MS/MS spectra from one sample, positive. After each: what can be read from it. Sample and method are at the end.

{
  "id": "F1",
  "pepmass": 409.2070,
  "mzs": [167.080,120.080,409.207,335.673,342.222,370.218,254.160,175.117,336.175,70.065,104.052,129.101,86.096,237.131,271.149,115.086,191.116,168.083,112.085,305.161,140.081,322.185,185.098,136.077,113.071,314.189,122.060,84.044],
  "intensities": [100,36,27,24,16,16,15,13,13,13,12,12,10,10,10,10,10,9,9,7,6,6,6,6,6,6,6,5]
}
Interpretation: Fragments with one fitting formula: 115.086 C5H11N2O+, 86.096 C5H12N+, 70.065 C4H8N+. Formula: undetermined. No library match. tR 208 s.

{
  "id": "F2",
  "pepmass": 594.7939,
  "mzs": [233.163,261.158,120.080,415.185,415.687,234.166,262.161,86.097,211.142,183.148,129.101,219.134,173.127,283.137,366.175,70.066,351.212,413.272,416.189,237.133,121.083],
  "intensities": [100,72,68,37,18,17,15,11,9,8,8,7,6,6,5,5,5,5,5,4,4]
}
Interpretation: Fragments with one fitting formula: 86.097 C5H12N+, 70.066 C4H8N+. Formula: undetermined. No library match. tR 213 s.

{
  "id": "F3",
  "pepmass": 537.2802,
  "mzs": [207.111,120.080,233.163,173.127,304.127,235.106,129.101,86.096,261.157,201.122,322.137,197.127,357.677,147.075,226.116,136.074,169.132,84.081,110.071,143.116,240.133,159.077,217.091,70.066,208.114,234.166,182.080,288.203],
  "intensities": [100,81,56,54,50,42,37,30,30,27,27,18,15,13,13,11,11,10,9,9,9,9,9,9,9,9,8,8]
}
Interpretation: Fragments with one fitting formula: 147.075 C5H11N2O3+, 86.096 C5H12N+, 84.081 C5H10N+, 70.066 C4H8N+. Possible markers: 86.096 (leucine or isoleucine immonium). Formula: undetermined. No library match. tR 214 s.

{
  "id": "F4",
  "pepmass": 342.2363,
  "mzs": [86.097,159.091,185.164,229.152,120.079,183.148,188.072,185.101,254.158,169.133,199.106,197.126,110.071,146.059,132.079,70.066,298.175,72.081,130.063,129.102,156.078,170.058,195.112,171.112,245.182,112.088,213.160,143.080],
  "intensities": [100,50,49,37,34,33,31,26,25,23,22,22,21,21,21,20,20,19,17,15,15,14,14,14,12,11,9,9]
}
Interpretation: Ion C17H32N3O4+, likely [M+H]+ of C17H31N3O4; structure open. This scan alone may not settle the call. tR 216 s.
Fragment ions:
298.175: C14H24N3O4+
229.152: C11H21N2O3+
213.160: C11H21N2O2+
199.106: C9H15N2O3+
195.112: C10H15N2O2+
188.072: C11H10NO2+
185.164: C10H21N2O+
183.148: C10H19N2O+
171.112: C8H15N2O2+
170.058: C11H8NO+
169.133: C9H17N2O+
159.091: C10H11N2+
146.059: C9H8NO+
143.080: C6H11N2O2+
132.079: C9H10N+
130.063: C9H8N+
112.088: C5H10N3+
110.071: C5H8N3+
86.097: C5H12N+
72.081: C4H10N+
70.066: C4H8N+

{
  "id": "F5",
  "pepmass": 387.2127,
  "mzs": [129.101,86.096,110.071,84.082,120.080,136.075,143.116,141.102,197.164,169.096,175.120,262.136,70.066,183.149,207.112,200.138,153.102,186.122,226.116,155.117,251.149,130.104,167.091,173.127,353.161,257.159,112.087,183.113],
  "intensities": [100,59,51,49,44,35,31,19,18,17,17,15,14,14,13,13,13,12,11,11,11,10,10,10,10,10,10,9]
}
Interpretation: Fragments with one fitting formula: 86.096 C5H12N+, 84.082 C5H10N+, 70.066 C4H8N+. Possible markers: 86.096 (leucine or isoleucine immonium), 84.082 (lysine or pipecolate immonium). Formula: undetermined. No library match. tR 217 s.

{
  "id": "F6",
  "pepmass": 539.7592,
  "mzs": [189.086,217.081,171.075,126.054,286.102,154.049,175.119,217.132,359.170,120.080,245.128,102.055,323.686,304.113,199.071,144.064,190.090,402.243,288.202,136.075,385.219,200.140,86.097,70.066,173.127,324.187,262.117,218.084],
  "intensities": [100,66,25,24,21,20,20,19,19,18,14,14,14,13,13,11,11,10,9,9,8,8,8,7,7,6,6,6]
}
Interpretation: Fragments with one fitting formula: 102.055 C4H8NO2+, 86.097 C5H12N+, 70.066 C4H8N+. Formula: undetermined. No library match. tR 218 s.

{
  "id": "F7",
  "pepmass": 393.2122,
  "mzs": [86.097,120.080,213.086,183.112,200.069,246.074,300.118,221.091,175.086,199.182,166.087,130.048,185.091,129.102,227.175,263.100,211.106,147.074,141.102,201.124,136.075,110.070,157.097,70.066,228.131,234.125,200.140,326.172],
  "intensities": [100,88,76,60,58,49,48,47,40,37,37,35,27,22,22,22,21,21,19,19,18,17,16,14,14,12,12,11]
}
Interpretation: [M+H]+ of C19H28N4O5; a weak lead is Leu-Asn-Phe, CC(C)CC(N)C(=O)NC(CC(N)=O)C(=O)NC(Cc1ccccc1)C(=O)O or something close to it. tR 218 s.
Structure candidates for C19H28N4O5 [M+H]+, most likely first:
16% Leu-Asn-Phe, CC(C)CC(N)C(=O)NC(CC(N)=O)C(=O)NC(Cc1ccccc1)C(=O)O
7% Asn-Leu-Phe, CC(C)CC(NC(=O)C(N)CC(N)=O)C(=O)NC(Cc1ccccc1)C(=O)O
5% Leu-Phe-Asn, CC(C)CC(N)C(=O)NC(Cc1ccccc1)C(=O)NC(CC(N)=O)C(=O)O
5% Ile-Asn-Phe, CCC(C)C(N)C(=O)NC(CC(N)=O)C(=O)NC(Cc1ccccc1)C(=O)O
67% not listed
Fragment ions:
326.172: C15H24N3O5+
263.100: C13H15N2O4+
246.074: C13H12NO4+
227.175: C12H23N2O2+
221.091: C11H13N2O3+
213.086: C9H13N2O4+
211.106: C10H15N2O3+
201.124: C9H17N2O3+
200.140: C9H18N3O2+
200.069: C12H10NO2+
199.182: C11H23N2O+
185.091: C8H13N2O3+
183.112: C9H15N2O2+
175.086: C10H11N2O+
166.087: C9H12NO2+
157.097: C7H13N2O2+
141.102: C7H13N2O+
136.075: C8H10NO+
110.070: C5H8N3+
86.097: C5H12N+
70.066: C4H8N+

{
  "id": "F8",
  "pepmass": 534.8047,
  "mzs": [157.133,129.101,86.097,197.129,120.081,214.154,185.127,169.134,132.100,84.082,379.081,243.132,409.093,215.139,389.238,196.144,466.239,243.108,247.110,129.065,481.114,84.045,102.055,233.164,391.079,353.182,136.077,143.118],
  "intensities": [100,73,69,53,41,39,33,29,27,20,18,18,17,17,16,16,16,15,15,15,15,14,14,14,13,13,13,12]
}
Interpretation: Fragments with one fitting formula: 102.055 C4H8NO2+, 86.097 C5H12N+, 84.082 C5H10N+, 84.045 C4H6NO+. Possible markers: 86.097 (leucine or isoleucine immonium), 84.082 (lysine or pipecolate immonium). Formula: undetermined. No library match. tR 222 s.

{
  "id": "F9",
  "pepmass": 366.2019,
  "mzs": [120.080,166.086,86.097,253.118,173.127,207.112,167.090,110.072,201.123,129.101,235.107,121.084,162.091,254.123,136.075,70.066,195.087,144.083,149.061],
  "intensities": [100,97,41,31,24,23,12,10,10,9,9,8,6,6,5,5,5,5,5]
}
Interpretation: Ion C18H28N3O5+, likely [M+H]+ of C18H27N3O5; structure open. Likely class: Polypeptides. tR 223 s.
Structure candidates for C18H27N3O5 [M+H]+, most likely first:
21% Leu-Ser-Phe, CC(C)CC(N)C(=O)NC(CO)C(=O)NC(Cc1ccccc1)C(=O)O
9% Ile-Ser-Phe, CCC(C)C(N)C(=O)NC(CO)C(=O)NC(Cc1ccccc1)C(=O)O
70% not listed
Fragment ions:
253.118: C12H17N2O4+
235.107: C12H15N2O3+
207.112: C11H15N2O2+
201.123: C9H17N2O3+
173.127: C8H17N2O2+
166.086: C9H12NO2+
162.091: C10H12NO+
149.061: C9H9O2+
136.075: C8H10NO+
110.072: C5H8N3+
86.097: C5H12N+
70.066: C4H8N+

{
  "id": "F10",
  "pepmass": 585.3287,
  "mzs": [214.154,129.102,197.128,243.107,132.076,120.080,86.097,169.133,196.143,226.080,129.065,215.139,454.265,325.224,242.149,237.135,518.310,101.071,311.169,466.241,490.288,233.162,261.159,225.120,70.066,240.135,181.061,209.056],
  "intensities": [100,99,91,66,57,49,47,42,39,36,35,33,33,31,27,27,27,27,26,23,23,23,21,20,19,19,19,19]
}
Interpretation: Fragments with one fitting formula: 101.071 C4H9N2O+, 86.097 C5H12N+, 70.066 C4H8N+. Possible markers: 86.097 (leucine or isoleucine immonium), 70.066 (proline immonium). Formula: undetermined. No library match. tR 224 s.

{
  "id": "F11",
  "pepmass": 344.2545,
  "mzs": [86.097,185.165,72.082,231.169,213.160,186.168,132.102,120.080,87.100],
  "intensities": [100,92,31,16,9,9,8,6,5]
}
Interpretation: [M+H]+ of C17H33N3O4; a weak lead is Val-Leu-Ile, CCC(C)C(NC(=O)C(CC(C)C)NC(=O)C(N)C(C)C)C(=O)O or something close to it. Likely class: Polypeptides. tR 228 s.
Structure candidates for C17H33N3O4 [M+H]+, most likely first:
6% Val-Ile-Ile, CCC(C)C(NC(=O)C(NC(=O)C(N)C(C)C)C(C)CC)C(=O)O
4% Val-Ile-Leu, CCC(C)C(NC(=O)C(N)C(C)C)C(=O)NC(CC(C)C)C(=O)O
3% Val-Leu-Ile, CCC(C)C(NC(=O)C(CC(C)C)NC(=O)C(N)C(C)C)C(=O)O
87% not listed
Fragment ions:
231.169: C11H23N2O3+
213.160: C11H21N2O2+
185.165: C10H21N2O+
132.102: C6H14NO2+
86.097: C5H12N+
72.082: C4H10N+

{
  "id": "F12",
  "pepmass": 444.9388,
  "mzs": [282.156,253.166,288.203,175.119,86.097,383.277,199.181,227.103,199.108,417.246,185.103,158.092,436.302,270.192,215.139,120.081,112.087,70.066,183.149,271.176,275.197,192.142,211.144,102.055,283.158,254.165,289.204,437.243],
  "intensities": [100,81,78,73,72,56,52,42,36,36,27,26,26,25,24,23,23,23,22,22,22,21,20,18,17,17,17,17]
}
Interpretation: Fragments with one fitting formula: 102.055 C4H8NO2+, 86.097 C5H12N+, 70.066 C4H8N+. Possible markers: 86.097 (leucine or isoleucine immonium), 70.066 (proline immonium). Formula: undetermined. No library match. tR 228 s.

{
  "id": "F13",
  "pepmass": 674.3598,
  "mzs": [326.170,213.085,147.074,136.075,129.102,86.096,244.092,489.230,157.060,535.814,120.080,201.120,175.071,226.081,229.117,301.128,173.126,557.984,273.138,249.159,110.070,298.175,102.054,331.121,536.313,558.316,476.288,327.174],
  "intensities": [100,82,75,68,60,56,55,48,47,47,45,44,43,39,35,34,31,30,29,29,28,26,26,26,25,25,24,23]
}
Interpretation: Fragments with one fitting formula: 102.054 C4H8NO2+, 86.096 C5H12N+. Possible markers: 86.096 (leucine or isoleucine immonium). Formula: undetermined. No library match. tR 233 s.

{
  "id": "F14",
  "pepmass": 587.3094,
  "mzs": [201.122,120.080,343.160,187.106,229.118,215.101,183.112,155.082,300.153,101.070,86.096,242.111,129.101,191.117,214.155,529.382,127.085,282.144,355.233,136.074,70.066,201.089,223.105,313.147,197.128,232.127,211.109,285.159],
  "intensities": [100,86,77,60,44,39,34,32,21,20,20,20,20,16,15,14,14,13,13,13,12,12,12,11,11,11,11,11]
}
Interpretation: Fragments with one fitting formula: 101.070 C4H9N2O+, 86.096 C5H12N+, 70.066 C4H8N+. Possible markers: 86.096 (leucine or isoleucine immonium). Formula: undetermined. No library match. tR 235 s.

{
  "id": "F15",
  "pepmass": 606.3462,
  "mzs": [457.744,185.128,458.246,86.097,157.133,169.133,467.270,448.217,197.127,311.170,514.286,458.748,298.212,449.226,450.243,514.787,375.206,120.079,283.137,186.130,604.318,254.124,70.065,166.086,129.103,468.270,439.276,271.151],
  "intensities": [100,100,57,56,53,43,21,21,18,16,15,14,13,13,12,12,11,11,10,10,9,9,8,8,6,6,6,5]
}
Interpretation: Ion C28H49N5NaO8+, likely [M+Na]+ of C28H49N5O8; structure open. This ion alone may not settle the call. tR 238 s.
Fragment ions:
448.217: C19H31N5NaO6+
166.086: C9H12NO2+
157.133: C8H17N2O+
86.097: C5H12N+
70.065: C4H8N+

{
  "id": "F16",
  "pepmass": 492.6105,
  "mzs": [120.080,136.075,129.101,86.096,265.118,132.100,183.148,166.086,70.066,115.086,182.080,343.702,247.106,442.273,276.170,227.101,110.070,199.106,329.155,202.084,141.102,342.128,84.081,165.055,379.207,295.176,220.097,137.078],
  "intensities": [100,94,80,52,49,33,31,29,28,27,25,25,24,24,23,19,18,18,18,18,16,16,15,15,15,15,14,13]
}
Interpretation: Fragments with one fitting formula: 115.086 C5H11N2O+, 86.096 C5H12N+, 84.081 C5H10N+, 70.066 C4H8N+. Possible markers: 86.096 (leucine or isoleucine immonium), 84.081 (lysine or pipecolate immonium), 70.066 (proline immonium). Formula: undetermined. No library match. tR 238 s.

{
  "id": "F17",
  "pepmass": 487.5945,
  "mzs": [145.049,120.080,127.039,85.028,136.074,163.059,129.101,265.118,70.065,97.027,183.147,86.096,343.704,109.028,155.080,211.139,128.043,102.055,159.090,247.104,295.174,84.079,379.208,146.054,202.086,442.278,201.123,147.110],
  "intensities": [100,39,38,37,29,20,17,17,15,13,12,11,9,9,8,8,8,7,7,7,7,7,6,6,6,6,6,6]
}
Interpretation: Fragments with one fitting formula: 102.055 C4H8NO2+, 86.096 C5H12N+, 84.079 C5H10N+, 70.065 C4H8N+. Formula: undetermined. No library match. tR 240 s.

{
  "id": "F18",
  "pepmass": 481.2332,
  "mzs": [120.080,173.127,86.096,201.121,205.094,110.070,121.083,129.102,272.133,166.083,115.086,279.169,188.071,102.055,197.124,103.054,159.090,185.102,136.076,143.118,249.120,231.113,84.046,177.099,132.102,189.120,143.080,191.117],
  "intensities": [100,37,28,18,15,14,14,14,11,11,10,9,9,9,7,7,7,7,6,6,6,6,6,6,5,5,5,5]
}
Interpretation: Fragments with one fitting formula: 115.086 C5H11N2O+, 102.055 C4H8NO2+, 86.096 C5H12N+, 84.046 C4H6NO+. Possible markers: 86.096 (leucine or isoleucine immonium). Formula: undetermined. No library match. tR 240 s.

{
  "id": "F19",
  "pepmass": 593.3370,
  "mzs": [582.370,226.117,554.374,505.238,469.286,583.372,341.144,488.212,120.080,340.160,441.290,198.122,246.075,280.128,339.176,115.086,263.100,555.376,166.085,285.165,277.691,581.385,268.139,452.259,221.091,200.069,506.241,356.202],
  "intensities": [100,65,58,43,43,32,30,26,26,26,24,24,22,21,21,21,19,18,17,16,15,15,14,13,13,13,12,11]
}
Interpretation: Fragments with one fitting formula: 115.086 C5H11N2O+. Formula: undetermined. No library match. tR 241 s.

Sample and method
Source given for the study: food metagenome
Mass spectrometer: maXis
Material: food and beverage
Extract: ethanol
Method: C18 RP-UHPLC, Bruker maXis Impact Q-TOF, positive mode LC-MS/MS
Dataset: Global Foodomics dataset 3500
